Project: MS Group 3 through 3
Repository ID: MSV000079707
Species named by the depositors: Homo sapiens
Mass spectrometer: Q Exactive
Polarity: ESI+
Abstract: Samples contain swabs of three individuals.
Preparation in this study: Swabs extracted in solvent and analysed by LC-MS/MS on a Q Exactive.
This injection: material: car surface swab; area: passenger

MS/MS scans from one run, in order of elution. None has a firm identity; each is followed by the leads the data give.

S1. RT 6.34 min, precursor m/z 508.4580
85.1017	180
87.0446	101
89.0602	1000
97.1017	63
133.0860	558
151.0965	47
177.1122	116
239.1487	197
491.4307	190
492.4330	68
[M+NH4]+ of C28H58O6; a weak lead is 2-[2-[2-[2-(2-octadecoxyethoxy)ethoxy]ethoxy]ethoxy]ethanol, CCCCCCCCCCCCCCCCCCOCCOCCOCCOCCOCCO or something close to it. Likely class: Organooxygen compounds.
Candidates for C28H58O6 [M+NH4]+, with the chance of each: 2-[2-[2-[2-(2-octadecoxyethoxy)ethoxy]ethoxy]ethoxy]ethanol, CCCCCCCCCCCCCCCCCCOCCOCCOCCOCCOCCO 0.59; not listed 0.41
Peak formulas, by exact mass: 85.1017: C6H13+; 87.0446: C4H7O2+; 97.1017: C7H13+; 151.0965: C6H15O4+; 239.1487: C10H23O6+; 491.4307: C28H59O6+ loss of NH3

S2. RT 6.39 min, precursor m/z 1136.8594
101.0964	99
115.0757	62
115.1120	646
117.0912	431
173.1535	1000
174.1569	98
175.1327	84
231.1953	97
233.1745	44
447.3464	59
By mass alone: 115.1120 C7H15O+, 115.0757 C6H11O2+, 101.0964 C6H13O+.

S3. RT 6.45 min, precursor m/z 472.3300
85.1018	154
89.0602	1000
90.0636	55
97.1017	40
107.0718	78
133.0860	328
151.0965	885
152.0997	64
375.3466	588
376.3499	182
[M+NH4]+ of C22H46O7S; a weak lead is 2-[2-(2-hexadecoxyethoxy)ethoxy]ethyl hydrogen sulfate, CCCCCCCCCCCCCCCCOCCOCCOCCOS(=O)(=O)O or something close to it. Likely class: Organic sulfuric acids and derivatives.
Candidates for C22H46O7S [M+NH4]+, with the chance of each: 2-[2-(2-hexadecoxyethoxy)ethoxy]ethyl hydrogen sulfate, CCCCCCCCCCCCCCCCOCCOCCOCCOS(=O)(=O)O 0.65; not listed 0.35
Peak formulas, by exact mass: 85.1018: C6H13+; 89.0602: C4H9O2+; 133.0860: C6H13O3+; 151.0965: C6H15O4+; 375.3466: C22H47O4+ loss of H3NO3S

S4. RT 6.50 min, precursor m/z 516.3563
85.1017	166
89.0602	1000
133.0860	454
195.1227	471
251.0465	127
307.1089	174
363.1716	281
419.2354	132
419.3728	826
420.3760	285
[M+NH4]+ of C24H50O8S; a weak lead is CCCCCCCCCCCCCCCCOCCOCCOCCOCCOS(=O)(=O)O or something close to it. Likely class: Organic sulfuric acids and derivatives.
Candidates for C24H50O8S [M+NH4]+, with the chance of each: CCCCCCCCCCCCCCCCOCCOCCOCCOCCOS(=O)(=O)O 0.61; not listed 0.39
Peak formulas, by exact mass: 85.1017: C6H13+; 89.0602: C4H9O2+; 133.0860: C6H13O3+; 195.1227: C8H19O5+; 419.3728: C24H51O5+ loss of H3NO3S

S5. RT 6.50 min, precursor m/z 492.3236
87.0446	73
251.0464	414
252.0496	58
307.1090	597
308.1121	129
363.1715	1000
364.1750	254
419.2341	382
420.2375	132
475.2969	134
Tentatively bis(2,4-ditert-butylphenyl) hydrogen phosphate, CC(C)(C)c1ccc(OP(=O)(O)Oc2ccc(C(C)(C)C)cc2C(C)(C)C)c(C(C)(C)C)c1 (C28H43O4P, [M+NH4]+). Likely class: Organic phosphoric acids and derivatives.
Candidates for C28H43O4P [M+NH4]+, with the chance of each: bis(2,4-ditert-butylphenyl) hydrogen phosphate, CC(C)(C)c1ccc(OP(=O)(O)Oc2ccc(C(C)(C)C)cc2C(C)(C)C)c(C(C)(C)C)c1 0.63; bis(2,6-ditert-butylphenyl) hydrogen phosphate, CC(C)(C)c1cccc(C(C)(C)C)c1OP(=O)(O)Oc1c(C(C)(C)C)cccc1C(C)(C)C 0.04; bis(3,5-ditert-butylphenyl) hydrogen phosphate, CC(C)(C)c1cc(OP(=O)(O)Oc2cc(C(C)(C)C)cc(C(C)(C)C)c2)cc(C(C)(C)C)c1 0.03; not listed 0.30
Peak formulas, by exact mass: 251.0464: C12H12O4P+; 307.1090: C16H20O4P+ loss of C12H27N; 363.1715: C20H28O4P+ loss of C8H19N; 419.2341: C24H36O4P+ loss of C4H11N; 475.2969: C28H44O4P+ loss of NH3

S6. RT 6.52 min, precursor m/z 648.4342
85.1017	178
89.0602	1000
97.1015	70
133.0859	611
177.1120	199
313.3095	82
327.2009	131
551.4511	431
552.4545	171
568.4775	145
[M+NH4]+ of C30H62O11S; a weak lead is CCCCCCCCCCCCCCCCOCCOCCOCCOCCOCCOCCOCCOS(=O)(=O)O or something close to it.
Candidates for C30H62O11S [M+NH4]+, with the chance of each: CCCCCCCCCCCCCCCCOCCOCCOCCOCCOCCOCCOCCOS(=O)(=O)O 0.50; not listed 0.50
Peak formulas, by exact mass: 85.1017: C6H13+; 89.0602: C4H9O2+; 97.1015: C7H13+; 133.0859: C6H13O3+; 177.1120: C8H17O4+; 313.3095: C20H41O2+; 551.4511: C30H63O8+ loss of H3NO3S

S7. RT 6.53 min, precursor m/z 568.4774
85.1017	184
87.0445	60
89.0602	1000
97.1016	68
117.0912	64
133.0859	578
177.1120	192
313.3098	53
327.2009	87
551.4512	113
[M+NH4]+ of C30H62O8; a weak lead is CCCCCCCCCCCCCCCCOCCOCCOCCOCCOCCOCCOCCO or something close to it. Likely class: Organooxygen compounds.
Candidates for C30H62O8 [M+NH4]+, with the chance of each: CCCCCCCCCCCCCCCCOCCOCCOCCOCCOCCOCCOCCO 0.70; not listed 0.30
Peak formulas, by exact mass: 85.1017: C6H13+; 87.0445: C4H7O2+; 97.1016: C7H13+; 117.0912: C6H13O2+; 327.2009: C14H31O8+; 551.4512: C30H63O8+ loss of NH3

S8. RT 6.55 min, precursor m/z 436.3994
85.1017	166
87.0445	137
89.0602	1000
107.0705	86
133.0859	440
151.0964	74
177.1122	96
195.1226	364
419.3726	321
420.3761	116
[M+NH4]+ of C24H50O5; a weak lead is 2-[2-[2-(2-hexadecoxyethoxy)ethoxy]ethoxy]ethanol, CCCCCCCCCCCCCCCCOCCOCCOCCOCCO or something close to it. Likely class: Organooxygen compounds.
Candidates for C24H50O5 [M+NH4]+, with the chance of each: 2-[2-[2-(2-hexadecoxyethoxy)ethoxy]ethoxy]ethanol, CCCCCCCCCCCCCCCCOCCOCCOCCOCCO 0.61; not listed 0.39
Peak formulas, by exact mass: 85.1017: C6H13+; 87.0445: C4H7O2+; 107.0705: C4H11O3+; 151.0964: C6H15O4+; 195.1226: C8H19O5+; 419.3726: C24H51O5+ loss of NH3

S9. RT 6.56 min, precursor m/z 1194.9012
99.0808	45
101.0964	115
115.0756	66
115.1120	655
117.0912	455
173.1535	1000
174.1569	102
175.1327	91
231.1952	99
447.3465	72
By mass alone: 115.1120 C7H15O+, 115.0756 C6H11O2+, 101.0964 C6H13O+.

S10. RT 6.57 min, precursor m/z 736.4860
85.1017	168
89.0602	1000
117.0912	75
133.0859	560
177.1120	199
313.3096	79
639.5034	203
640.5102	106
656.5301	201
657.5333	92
[M+NH4]+ of C34H70O13S; a weak lead is CCCCCCCCCCCCCCCCOCCOCCOCCOCCOCCOCCOCCOCCOCCOS(=O)(=O)O or something close to it.
Candidates for C34H70O13S [M+NH4]+, with the chance of each: CCCCCCCCCCCCCCCCOCCOCCOCCOCCOCCOCCOCCOCCOCCOS(=O)(=O)O 0.54; not listed 0.46
Peak formulas, by exact mass: 85.1017: C6H13+; 89.0602: C4H9O2+; 117.0912: C6H13O2+; 133.0859: C6H13O3+; 177.1120: C8H17O4+; 313.3096: C20H41O2+; 639.5034: C34H71O10+ loss of H3NO3S

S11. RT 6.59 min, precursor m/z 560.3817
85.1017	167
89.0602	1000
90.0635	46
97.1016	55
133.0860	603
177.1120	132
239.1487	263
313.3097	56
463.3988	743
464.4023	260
[M+NH4]+ of C26H54O9S; a weak lead is CCCCCCCCCCCCCCCCOCCOCCOCCOCCOCCOS(=O)(=O)O or something close to it.
Candidates for C26H54O9S [M+NH4]+, with the chance of each: CCCCCCCCCCCCCCCCOCCOCCOCCOCCOCCOS(=O)(=O)O 0.55; CCCCCCCCC(CCCCCC)COCCOCCOCCOCCOCCOS(=O)(=O)O 0.05; not listed 0.40
Peak formulas, by exact mass: 85.1017: C6H13+; 89.0602: C4H9O2+; 97.1016: C7H13+; 133.0860: C6H13O3+; 177.1120: C8H17O4+; 239.1487: C10H23O6+; 313.3097: C20H41O2+; 463.3988: C26H55O6+ loss of H3NO3S

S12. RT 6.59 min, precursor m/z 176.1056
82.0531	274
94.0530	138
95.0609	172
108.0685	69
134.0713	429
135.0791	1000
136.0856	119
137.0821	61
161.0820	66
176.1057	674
By mass alone: 134.0713 C7H8N3+.

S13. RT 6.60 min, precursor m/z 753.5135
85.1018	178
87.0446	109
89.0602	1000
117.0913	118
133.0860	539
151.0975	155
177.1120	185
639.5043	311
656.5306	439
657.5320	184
Ion formula probably C34H77N2O13S+. This ion alone may not settle the call.
Peak formulas, by exact mass: 85.1018: C6H13+; 87.0446: C4H7O2+; 89.0602: C4H9O2+; 117.0913: C6H13O2+; 133.0860: C6H13O3+; 151.0975: C6H15O4+; 177.1120: C8H17O4+

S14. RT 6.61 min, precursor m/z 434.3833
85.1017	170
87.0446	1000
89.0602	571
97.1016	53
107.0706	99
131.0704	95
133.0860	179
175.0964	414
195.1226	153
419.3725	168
Likely formula C24H48O5 ([M+NH4]+, ion C24H52NO5+).
Candidates for C24H48O5 [M+NH4]+, with the chance of each: 2-[2-(2-hexadecoxyethoxy)ethoxy]ethyl acetate, CCCCCCCCCCCCCCCCOCCOCCOCCOC(C)=O 0.41; not listed 0.59
Peak formulas, by exact mass: 85.1017: C6H13+; 87.0446: C4H7O2+; 97.1016: C7H13+; 107.0706: C4H11O3+; 131.0704: C6H11O3+; 175.0964: C8H15O4+; 195.1226: C8H19O5+

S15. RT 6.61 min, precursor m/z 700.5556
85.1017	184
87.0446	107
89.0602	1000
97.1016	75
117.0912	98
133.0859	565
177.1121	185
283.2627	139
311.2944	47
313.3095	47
[M+NH4]+ of C36H74O11; a weak lead is CCCCCCCCCCCCCCCCOCCOCCOCCOCCOCCOCCOCCOCCOCCOCCO or something close to it.
Candidates for C36H74O11 [M+NH4]+, with the chance of each: CCCCCCCCCCCCCCCCOCCOCCOCCOCCOCCOCCOCCOCCOCCOCCO 0.50; not listed 0.50
Peak formulas, by exact mass: 85.1017: C6H13+; 87.0446: C4H7O2+; 89.0602: C4H9O2+; 97.1016: C7H13+; 117.0912: C6H13O2+; 133.0859: C6H13O3+; 177.1121: C8H17O4+; 283.2627: C18H35O2+; 311.2944: C20H39O2+; 313.3095: C20H41O2+

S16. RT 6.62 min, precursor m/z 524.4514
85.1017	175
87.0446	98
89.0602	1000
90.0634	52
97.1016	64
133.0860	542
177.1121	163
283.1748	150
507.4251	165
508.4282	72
[M+NH4]+ of C28H58O7; a weak lead is CCCCCCCCCCCCCCCCOCCOCCOCCOCCOCCOCCO or something close to it. Likely class: Organooxygen compounds.
Candidates for C28H58O7 [M+NH4]+, with the chance of each: CCCCCCCCCCCCCCCCOCCOCCOCCOCCOCCOCCO 0.57; not listed 0.43
Peak formulas, by exact mass: 85.1017: C6H13+; 87.0446: C4H7O2+; 97.1016: C7H13+; 283.1748: C12H27O7+; 507.4251: C28H59O7+ loss of NH3

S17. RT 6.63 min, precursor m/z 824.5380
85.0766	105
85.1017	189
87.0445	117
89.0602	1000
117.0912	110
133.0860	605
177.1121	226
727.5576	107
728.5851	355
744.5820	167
Likely formula C38H78O15S ([M+NH4]+, ion C38H82NO15S+).
Candidates for C38H78O15S [M+NH4]+, with the chance of each: CCCCCCCCCCCCCCCCOCCOCCOCCOCCOCCOCCOCCOCCOCCOCCOCCOS(=O)(=O)O (in silico) 0.16; not listed 0.84
Peak formulas, by exact mass: 85.1017: C6H13+; 87.0445: C4H7O2+; 89.0602: C4H9O2+; 117.0912: C6H13O2+; 133.0860: C6H13O3+; 177.1121: C8H17O4+; 727.5576: C38H79O12+ loss of H3NO3S

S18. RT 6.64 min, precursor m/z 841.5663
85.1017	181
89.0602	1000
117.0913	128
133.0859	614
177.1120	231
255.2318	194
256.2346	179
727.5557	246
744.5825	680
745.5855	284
Ion formula probably C38H85N2O15S+. This ion alone may not settle the call.
Peak formulas, by exact mass: 85.1017: C6H13+; 89.0602: C4H9O2+; 117.0913: C6H13O2+; 133.0859: C6H13O3+; 177.1120: C8H17O4+; 255.2318: C16H31O2+

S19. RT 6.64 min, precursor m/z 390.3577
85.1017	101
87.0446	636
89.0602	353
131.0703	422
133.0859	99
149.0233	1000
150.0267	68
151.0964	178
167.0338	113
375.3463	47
Ion formula probably C22H48NO4+.
Peak formulas, by exact mass: 85.1017: C6H13+; 87.0446: C4H7O2+; 131.0703: C6H11O3+; 151.0964: C6H15O4+

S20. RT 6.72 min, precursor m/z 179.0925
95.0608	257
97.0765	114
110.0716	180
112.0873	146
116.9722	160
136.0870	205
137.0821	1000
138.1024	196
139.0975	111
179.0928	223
Likely formula C8H10N4O ([M+H]+, ion C8H11N4O+).
Peak formulas, by exact mass: 95.0608: C5H7N2+ loss of C3H4N2O; 97.0765: C5H9N2+ loss of C3H2N2O; 110.0716: C5H8N3+ loss of C3H3NO; 112.0873: C5H10N3+ loss of C3HNO; 136.0870: C7H10N3+ loss of HNCO; 137.0821: C6H9N4+ loss of C2H2O; 179.0928: C8H11N4O+ precursor

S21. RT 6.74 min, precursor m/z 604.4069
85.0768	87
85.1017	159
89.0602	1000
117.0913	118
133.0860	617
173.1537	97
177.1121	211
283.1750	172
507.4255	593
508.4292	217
[M+NH4]+ of C28H58O10S; a weak lead is CCCCCCCCCCCCCCCCOCCOCCOCCOCCOCCOCCOS(=O)(=O)O or something close to it. Likely class: Organic sulfuric acids and derivatives.
Candidates for C28H58O10S [M+NH4]+, with the chance of each: CCCCCCCCCCCCCCCCOCCOCCOCCOCCOCCOCCOS(=O)(=O)O 0.68; not listed 0.32
Peak formulas, by exact mass: 85.1017: C6H13+; 89.0602: C4H9O2+; 117.0913: C6H13O2+; 133.0860: C6H13O3+; 173.1537: C10H21O2+; 177.1121: C8H17O4+; 283.1750: C12H27O7+; 507.4255: C28H59O7+ loss of H3NO3S

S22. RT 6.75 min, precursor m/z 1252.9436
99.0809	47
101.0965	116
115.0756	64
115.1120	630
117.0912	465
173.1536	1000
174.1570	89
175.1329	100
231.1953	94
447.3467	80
By mass alone: 117.0912 C6H13O2+, 115.1120 C7H15O+, 115.0756 C6H11O2+, 101.0965 C6H13O+.

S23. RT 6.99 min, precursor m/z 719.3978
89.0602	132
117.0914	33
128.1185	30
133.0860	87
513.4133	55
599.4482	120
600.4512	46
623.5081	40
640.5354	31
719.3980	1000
Ion formula probably C37H60NaO12+.

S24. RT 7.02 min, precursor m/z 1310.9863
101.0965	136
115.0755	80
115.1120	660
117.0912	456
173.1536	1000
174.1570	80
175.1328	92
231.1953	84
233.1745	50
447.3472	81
By mass alone: 117.0912 C6H13O2+, 115.1120 C7H15O+, 101.0965 C6H13O+.

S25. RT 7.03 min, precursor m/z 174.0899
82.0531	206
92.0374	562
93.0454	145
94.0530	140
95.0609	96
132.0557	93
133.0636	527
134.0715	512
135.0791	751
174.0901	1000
By mass alone: 132.0557 C7H6N3+, 95.0609 C5H7N2+.

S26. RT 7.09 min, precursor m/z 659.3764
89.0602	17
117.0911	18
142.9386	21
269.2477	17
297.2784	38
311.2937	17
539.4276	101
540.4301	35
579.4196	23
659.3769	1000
Losses from the precursor: SO3 to 579.4196. By mass alone: 89.0602 C4H9O2+.

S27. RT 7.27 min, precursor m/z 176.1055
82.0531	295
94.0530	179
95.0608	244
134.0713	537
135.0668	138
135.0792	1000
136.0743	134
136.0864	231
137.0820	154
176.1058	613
By mass alone: 136.0864 C7H10N3+, 134.0713 C7H8N3+.

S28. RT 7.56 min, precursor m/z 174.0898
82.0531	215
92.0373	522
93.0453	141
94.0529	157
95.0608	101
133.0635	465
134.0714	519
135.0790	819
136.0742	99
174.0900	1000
By mass alone: 134.0714 C7H8N3+, 95.0608 C5H7N2+.

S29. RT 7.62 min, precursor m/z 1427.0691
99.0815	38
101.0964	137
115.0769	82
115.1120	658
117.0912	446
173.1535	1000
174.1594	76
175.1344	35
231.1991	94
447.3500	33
By mass alone: 115.1120 C7H15O+, 101.0964 C6H13O+.

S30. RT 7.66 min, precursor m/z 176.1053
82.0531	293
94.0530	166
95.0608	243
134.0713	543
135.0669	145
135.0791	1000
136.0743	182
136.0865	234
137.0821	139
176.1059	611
By mass alone: 136.0865 C7H10N3+, 134.0713 C7H8N3+.

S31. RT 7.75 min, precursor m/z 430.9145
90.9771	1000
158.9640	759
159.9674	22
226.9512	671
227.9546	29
Reads as salt cluster ion (C6H6O12Na7+).

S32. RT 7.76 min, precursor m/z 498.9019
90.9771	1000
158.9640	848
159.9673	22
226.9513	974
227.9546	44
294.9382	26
Reads as salt cluster ion (C7H3O10F6Na6+).

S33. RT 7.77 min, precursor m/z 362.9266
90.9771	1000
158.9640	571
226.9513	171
Reads as salt cluster ion (C5H5O10Na6+).

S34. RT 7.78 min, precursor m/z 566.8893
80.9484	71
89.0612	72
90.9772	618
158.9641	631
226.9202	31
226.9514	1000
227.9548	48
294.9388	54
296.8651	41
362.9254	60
Likely inorganic or metal-containing ion.
